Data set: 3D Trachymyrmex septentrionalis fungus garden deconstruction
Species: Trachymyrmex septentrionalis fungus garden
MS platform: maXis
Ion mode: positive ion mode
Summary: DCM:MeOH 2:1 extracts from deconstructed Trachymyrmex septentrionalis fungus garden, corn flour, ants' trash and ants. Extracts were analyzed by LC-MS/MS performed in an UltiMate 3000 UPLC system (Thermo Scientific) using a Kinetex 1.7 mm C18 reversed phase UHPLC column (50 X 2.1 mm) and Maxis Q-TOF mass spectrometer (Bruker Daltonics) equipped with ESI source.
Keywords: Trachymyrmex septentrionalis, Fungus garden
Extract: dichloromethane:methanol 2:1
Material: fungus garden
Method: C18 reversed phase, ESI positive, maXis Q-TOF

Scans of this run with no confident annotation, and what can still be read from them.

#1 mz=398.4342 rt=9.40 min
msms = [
    (100.114, 6),
    (123.117, 5, "C9H15+"),
    (142.167, 5),
    (143.086, 7),
    (144.137, 25),
    (162.050, 6),
    (170.191, 11, "C11H24N+"),
    (187.152, 6),
    (199.152, 8),
    (212.237, 7, "C14H30N+"),
    (226.254, 8, "C15H32N+"),
    (240.248, 6),
    (258.230, 5),
    (269.222, 5),
    (270.199, 6),
    (270.322, 5),
    (272.295, 31, "C17H38NO+"),
    (284.291, 13),
    (284.338, 8),
    (296.298, 6),
    (296.331, 9, "C20H42N+"),
    (308.338, 9),
    (310.348, 100, "C21H44N+ (loss of C5H12O)"),
    (311.343, 22),
    (312.359, 15),
    (328.358, 59, "C21H46NO+ (loss of C5H10)"),
    (329.357, 19),
    (330.373, 6),
    (338.381, 15, "C23H48N+ (loss of C3H8O)"),
    (339.387, 5),
    (342.327, 6),
    (352.364, 9),
    (380.388, 16),
    (396.420, 65),
    (396.452, 36),
    (398.437, 21, "C26H56NO+ (precursor)")
]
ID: Best ion formula, uncertain: C26H56NO+. Confidence 0.83.

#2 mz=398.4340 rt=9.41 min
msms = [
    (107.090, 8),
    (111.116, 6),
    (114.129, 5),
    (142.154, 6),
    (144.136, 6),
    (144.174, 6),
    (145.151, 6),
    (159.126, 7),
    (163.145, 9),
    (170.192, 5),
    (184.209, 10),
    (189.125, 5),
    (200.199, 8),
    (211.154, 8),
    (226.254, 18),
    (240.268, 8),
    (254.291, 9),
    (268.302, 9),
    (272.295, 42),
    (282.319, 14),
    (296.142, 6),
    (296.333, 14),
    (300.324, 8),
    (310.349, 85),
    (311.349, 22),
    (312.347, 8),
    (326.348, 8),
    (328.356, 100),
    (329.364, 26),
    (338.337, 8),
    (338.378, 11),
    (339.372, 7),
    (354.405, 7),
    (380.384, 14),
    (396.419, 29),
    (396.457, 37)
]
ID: Best ion formula, uncertain: C26H56NO+.

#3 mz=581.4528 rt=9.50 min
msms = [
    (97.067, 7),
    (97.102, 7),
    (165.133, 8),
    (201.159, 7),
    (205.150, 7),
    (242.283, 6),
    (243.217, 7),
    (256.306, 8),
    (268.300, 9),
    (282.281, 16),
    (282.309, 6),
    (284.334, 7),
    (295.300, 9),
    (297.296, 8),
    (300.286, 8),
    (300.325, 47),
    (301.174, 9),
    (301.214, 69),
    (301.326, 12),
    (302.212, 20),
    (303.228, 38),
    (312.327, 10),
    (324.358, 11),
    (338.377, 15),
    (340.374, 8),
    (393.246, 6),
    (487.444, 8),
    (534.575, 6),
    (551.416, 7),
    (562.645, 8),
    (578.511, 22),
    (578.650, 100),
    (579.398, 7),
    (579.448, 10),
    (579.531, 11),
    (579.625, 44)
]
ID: Ion formula C36H62NaO4+; adduct and structure open. A better scan would help confirm this. Some main peaks are unassigned, so the spectrum may be mixed.

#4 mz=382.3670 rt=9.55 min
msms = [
    (97.066, 4),
    (98.104, 3),
    (109.095, 4),
    (115.076, 8, "C6H11O2+"),
    (121.105, 4),
    (130.125, 9),
    (143.083, 6),
    (181.082, 4),
    (198.179, 4),
    (242.199, 4),
    (259.238, 4),
    (282.316, 100, "C19H40N+"),
    (283.318, 16),
    (296.335, 4),
    (300.316, 3),
    (312.328, 10, "C20H42NO+ (loss of C4H6O)"),
    (323.158, 5),
    (338.380, 5, "C23H48N+ (loss of CO2)"),
    (340.355, 13),
    (340.391, 11),
    (341.360, 6),
    (341.395, 4),
    (380.387, 15),
    (380.426, 13)
]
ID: Ion formula C24H48NO2+; adduct and structure open. A better scan would help confirm this. Confidence 0.96.

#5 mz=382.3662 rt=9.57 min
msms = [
    (102.088, 10),
    (107.089, 8),
    (112.120, 6),
    (128.104, 7),
    (130.125, 13),
    (149.143, 6),
    (183.164, 7),
    (186.108, 8),
    (201.166, 6),
    (282.315, 100, "C19H40N+"),
    (283.323, 19),
    (312.325, 29, "C20H42NO+ (loss of C4H6O)"),
    (327.155, 9),
    (338.375, 12),
    (340.357, 15, "C22H46NO+ (loss of C2H2O)"),
    (340.393, 12),
    (341.395, 14),
    (380.337, 7),
    (380.385, 23),
    (380.423, 30)
]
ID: Ion C24H48NO2+, likely [M+H]+ of C24H47NO2; structure open. Confidence 0.80.

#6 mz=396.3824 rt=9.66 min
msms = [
    (244.261, 5),
    (272.289, 5),
    (282.316, 7, "C19H40N+"),
    (296.336, 4),
    (310.347, 100, "C21H44N+ (loss of C4H6O2)"),
    (311.351, 33),
    (312.368, 5),
    (328.357, 16, "C21H46NO+ (loss of C4H4O)"),
    (329.367, 3),
    (338.374, 3),
    (340.357, 4),
    (352.392, 3),
    (354.369, 24),
    (355.380, 3),
    (394.404, 15)
]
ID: Best ion formula, uncertain: C25H50NO2+. A better scan would help confirm this. Confidence 0.86.

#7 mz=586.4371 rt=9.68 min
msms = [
    (306.126, 3),
    (362.188, 16, "C20H29NO3P+"),
    (363.194, 3),
    (418.251, 46, "C24H37NO3P+"),
    (419.256, 11),
    (474.313, 100, "C28H45NO3P+"),
    (475.318, 30),
    (476.318, 5),
    (530.375, 33, "C32H53NO3P+ (loss of C4H8)"),
    (531.378, 12),
    (586.441, 9, "C36H61NO3P+ (precursor)")
]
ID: Ion C36H61NO3P+, likely [M+H]+ of C36H60NO3P; structure open. Class: Benzene and substituted derivatives. Confidence 0.83.
Possible structures for C36H60NO3P [M+H]+ (probability): CCCCN(CCCC)P(=O)(Oc1ccc(C(C)(C)C)cc1C(C)(C)C)Oc1ccc(C(C)(C)C)cc1C(C)(C)C (in silico): 0.11; CC(C)(C)c1cc(C(C)(C)C)c(OP(N)(=O)Oc2c(C(C)(C)C)cc(C(C)(C)C)cc2C(C)(C)C)c(C(C)(C)C)c1 (in silico): 0.03; something else: 0.86

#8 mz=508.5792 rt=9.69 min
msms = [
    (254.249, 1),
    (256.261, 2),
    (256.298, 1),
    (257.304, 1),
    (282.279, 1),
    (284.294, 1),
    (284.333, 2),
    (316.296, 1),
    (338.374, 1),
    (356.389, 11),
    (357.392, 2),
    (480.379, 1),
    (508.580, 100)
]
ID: Ion formula C35H74N+; adduct and structure open. A better scan would help confirm this.

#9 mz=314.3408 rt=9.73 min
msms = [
    (128.112, 4),
    (128.148, 4),
    (140.114, 3),
    (142.160, 6, "C9H20N+"),
    (156.174, 6, "C10H22N+"),
    (170.192, 6, "C11H24N+"),
    (184.208, 9),
    (211.136, 4),
    (212.237, 11, "C14H30N+"),
    (213.245, 5),
    (226.254, 14, "C15H32N+ (loss of C5H12O)"),
    (240.267, 5),
    (254.283, 17),
    (256.080, 4),
    (268.277, 4),
    (269.310, 4),
    (282.316, 100, "C19H40N+ (loss of CH4O)"),
    (283.318, 22),
    (312.361, 5),
    (314.339, 15)
]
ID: Ion C20H44NO+, likely [M+H]+ of C20H43NO; structure open. Confidence 0.89.

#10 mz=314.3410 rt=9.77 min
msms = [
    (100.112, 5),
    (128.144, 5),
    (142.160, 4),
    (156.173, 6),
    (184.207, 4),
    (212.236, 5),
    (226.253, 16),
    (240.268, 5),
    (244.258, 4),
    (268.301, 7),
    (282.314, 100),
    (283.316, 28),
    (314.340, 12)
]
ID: Best ion formula, uncertain: C20H44NO+. A better scan would help confirm this.

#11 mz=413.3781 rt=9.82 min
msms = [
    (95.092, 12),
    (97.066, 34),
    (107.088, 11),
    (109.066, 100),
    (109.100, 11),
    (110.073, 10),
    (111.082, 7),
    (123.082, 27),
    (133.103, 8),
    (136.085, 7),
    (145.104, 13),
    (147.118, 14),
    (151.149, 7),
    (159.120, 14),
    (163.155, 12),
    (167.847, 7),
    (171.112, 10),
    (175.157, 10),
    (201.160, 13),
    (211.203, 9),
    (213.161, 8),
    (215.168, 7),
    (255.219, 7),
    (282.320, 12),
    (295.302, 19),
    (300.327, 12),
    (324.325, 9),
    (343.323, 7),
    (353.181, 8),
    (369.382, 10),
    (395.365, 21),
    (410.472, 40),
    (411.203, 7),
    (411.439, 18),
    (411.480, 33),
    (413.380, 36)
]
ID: Ion formula C29H49O+; adduct and structure open.

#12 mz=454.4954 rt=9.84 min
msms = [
    (282.310, 9),
    (300.326, 100, "C19H42NO+"),
    (301.332, 17),
    (338.377, 3),
    (356.390, 5, "C23H50NO+ (loss of C7H14)"),
    (452.519, 15)
]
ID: Best ion formula, uncertain: C30H64NO+. Confidence 0.81.

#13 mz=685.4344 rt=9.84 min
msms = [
    (162.139, 2),
    (163.155, 2),
    (282.271, 5),
    (283.273, 2),
    (293.266, 2),
    (361.244, 3),
    (366.374, 2),
    (391.291, 2),
    (399.220, 2),
    (409.314, 2),
    (417.317, 3),
    (423.143, 2),
    (423.203, 6),
    (442.319, 2),
    (497.283, 9),
    (498.280, 2),
    (542.471, 2),
    (561.490, 3),
    (567.318, 2),
    (573.311, 3, "C34H47NaO4P+"),
    (586.448, 2),
    (589.507, 2),
    (629.372, 19, "C38H55NaO4P+ (loss of C4H8)"),
    (631.383, 2),
    (662.567, 2),
    (683.446, 2),
    (683.576, 2),
    (685.435, 100, "C42H63NaO4P+ (precursor)")
]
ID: Likely Tris(2,4-di-tert-butylphenyl)phosphate, CC(C)(C)c1ccc(OP(=O)(Oc2ccc(C(C)(C)C)cc2C(C)(C)C)Oc2ccc(C(C)(C)C)cc2C(C)(C)C)c(C(C)(C)C)c1 (C42H63O4P, [M+Na]+). Class: Organic phosphoric acids and derivatives. Another ion of the same compound would help confirm this. Confidence 0.80.

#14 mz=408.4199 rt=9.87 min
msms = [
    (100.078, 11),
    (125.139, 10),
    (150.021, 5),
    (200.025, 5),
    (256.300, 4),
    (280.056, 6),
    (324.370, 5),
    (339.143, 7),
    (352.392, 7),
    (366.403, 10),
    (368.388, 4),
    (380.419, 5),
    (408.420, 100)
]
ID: Best ion formula, uncertain: C27H54NO+. A better scan would help confirm this.

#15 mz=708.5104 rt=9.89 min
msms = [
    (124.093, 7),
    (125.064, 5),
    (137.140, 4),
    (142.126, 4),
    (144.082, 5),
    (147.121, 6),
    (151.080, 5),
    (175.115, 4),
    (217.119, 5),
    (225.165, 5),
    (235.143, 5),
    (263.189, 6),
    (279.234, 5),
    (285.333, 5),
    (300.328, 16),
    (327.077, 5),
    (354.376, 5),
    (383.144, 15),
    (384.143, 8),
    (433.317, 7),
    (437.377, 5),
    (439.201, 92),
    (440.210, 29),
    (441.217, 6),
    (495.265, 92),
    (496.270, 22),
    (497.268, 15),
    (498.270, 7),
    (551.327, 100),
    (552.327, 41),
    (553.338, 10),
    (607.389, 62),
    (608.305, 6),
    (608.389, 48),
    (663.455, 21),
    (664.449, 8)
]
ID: Precursor loses C2H7N to 663.455. Low-mass fragments fit 144.082 C10H10N+.

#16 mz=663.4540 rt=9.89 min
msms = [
    (123.117, 5, "C9H15+"),
    (208.126, 4),
    (220.108, 5),
    (231.102, 5),
    (232.094, 4),
    (295.149, 5, "C23H19+"),
    (300.325, 9),
    (301.329, 7),
    (310.349, 7),
    (312.302, 4),
    (323.346, 4),
    (324.196, 5),
    (327.038, 6),
    (327.089, 5),
    (328.091, 7),
    (352.368, 4),
    (354.361, 5),
    (383.098, 5),
    (383.136, 25),
    (384.145, 14),
    (439.203, 100, "C26H32O4P+"),
    (440.118, 5),
    (440.209, 32),
    (471.420, 4),
    (495.268, 97, "C30H40O4P+"),
    (496.267, 31),
    (497.278, 4),
    (551.328, 87, "C34H48O4P+"),
    (552.334, 33),
    (552.396, 4),
    (553.336, 6),
    (607.394, 13, "C38H56O4P+ (loss of C4H8)"),
    (608.296, 5),
    (609.400, 9),
    (619.484, 4),
    (663.459, 12, "C42H64O4P+ (precursor)")
]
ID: Likely Tris(2,4-di-tert-butylphenyl)phosphate, CC(C)(C)c1ccc(OP(=O)(Oc2ccc(C(C)(C)C)cc2C(C)(C)C)Oc2ccc(C(C)(C)C)cc2C(C)(C)C)c(C(C)(C)C)c1 (C42H63O4P, [M+H]+). Class: Organic phosphoric acids and derivatives. Confidence 0.81.
Possible structures for C42H63O4P [M+H]+ (probability): Tris(2,4-di-tert-butylphenyl)phosphate, CC(C)(C)c1ccc(OP(=O)(Oc2ccc(C(C)(C)C)cc2C(C)(C)C)Oc2ccc(C(C)(C)C)cc2C(C)(C)C)c(C(C)(C)C)c1: 0.81; something else: 0.19
